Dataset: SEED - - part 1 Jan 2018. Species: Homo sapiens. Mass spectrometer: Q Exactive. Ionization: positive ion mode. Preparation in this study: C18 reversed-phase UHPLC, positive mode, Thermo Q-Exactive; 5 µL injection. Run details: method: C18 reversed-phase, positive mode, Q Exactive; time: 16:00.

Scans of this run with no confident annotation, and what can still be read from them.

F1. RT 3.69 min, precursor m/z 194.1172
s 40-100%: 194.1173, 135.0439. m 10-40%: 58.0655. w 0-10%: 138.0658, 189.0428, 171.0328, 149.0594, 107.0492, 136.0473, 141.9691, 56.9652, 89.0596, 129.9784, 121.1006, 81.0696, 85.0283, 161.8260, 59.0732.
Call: Neutral losses: C3H9N to 135.0439. Tentatively (4-carboxyphenyl)methyl-trimethylazanium, C[N+](C)(C)Cc1ccc(C(=O)O)cc1 (C11H16NO2, [M]+). (p = 0.56).
Possible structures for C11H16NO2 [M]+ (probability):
- 0.56 (4-carboxyphenyl)methyl-trimethylazanium, C[N+](C)(C)Cc1ccc(C(=O)O)cc1
- 0.06 (3-carboxyphenyl)methyl-trimethylazanium, C[N+](C)(C)Cc1cccc(C(=O)O)c1
- 0.38 other

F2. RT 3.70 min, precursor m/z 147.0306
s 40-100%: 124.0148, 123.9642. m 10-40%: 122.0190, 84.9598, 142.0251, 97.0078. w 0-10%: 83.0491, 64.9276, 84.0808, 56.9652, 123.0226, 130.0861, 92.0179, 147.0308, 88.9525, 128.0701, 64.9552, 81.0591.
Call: By mass alone: 83.0491 C5H7O+.

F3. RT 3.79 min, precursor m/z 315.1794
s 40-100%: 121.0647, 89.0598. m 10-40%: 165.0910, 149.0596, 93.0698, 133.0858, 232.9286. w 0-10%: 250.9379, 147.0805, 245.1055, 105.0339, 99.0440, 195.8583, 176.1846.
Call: [M+H]+ of C16H26O6, probably 2-[2-[2-[2-(2-phenoxyethoxy)ethoxy]ethoxy]ethoxy]ethanol, OCCOCCOCCOCCOCCOc1ccccc1. (p = 0.72).
Possible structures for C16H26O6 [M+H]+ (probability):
- 0.72 2-[2-[2-[2-(2-phenoxyethoxy)ethoxy]ethoxy]ethoxy]ethanol, OCCOCCOCCOCCOCCOc1ccccc1
- 0.28 other

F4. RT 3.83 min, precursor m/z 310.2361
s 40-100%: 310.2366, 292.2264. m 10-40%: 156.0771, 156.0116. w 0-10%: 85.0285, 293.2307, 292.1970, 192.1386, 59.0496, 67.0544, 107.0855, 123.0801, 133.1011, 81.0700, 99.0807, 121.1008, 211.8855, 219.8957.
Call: Neutral losses: H2O to 292.2264. Composition C18H32NO3+; not identified further. A better scan would help confirm this. (p = 0.91)

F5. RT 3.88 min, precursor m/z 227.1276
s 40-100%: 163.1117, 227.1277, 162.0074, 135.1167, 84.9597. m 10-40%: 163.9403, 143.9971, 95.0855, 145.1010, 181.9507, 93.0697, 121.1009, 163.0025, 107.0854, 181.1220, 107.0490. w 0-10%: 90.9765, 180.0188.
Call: Neutral losses: CH2O2 to 181.1220, CH2O2 + H2O to 163.1117, C5H8O4 to 95.0855. Likely formula C12H18O4 ([M+H]+, ion C12H19O4+). (p = 0.72)

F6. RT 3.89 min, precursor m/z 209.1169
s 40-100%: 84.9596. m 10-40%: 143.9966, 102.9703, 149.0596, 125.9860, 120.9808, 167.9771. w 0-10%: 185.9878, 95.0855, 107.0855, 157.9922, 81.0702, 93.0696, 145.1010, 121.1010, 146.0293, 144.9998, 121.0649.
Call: Likely calcium adduct ion: CaC6H21N2O3+. (p = 0.59)

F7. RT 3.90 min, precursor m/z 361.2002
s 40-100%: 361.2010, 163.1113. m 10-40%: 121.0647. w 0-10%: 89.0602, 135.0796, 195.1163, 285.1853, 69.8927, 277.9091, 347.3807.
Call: Best ion formula, uncertain: C21H29O5+. (p = 0.70)

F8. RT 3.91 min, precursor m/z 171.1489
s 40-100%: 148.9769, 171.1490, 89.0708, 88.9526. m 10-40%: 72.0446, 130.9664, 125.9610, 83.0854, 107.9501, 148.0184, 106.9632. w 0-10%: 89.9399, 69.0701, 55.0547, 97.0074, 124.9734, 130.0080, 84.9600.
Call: Best ion formula, uncertain: C9H19N2O+. Much of the strong signal is not assigned to this ion.
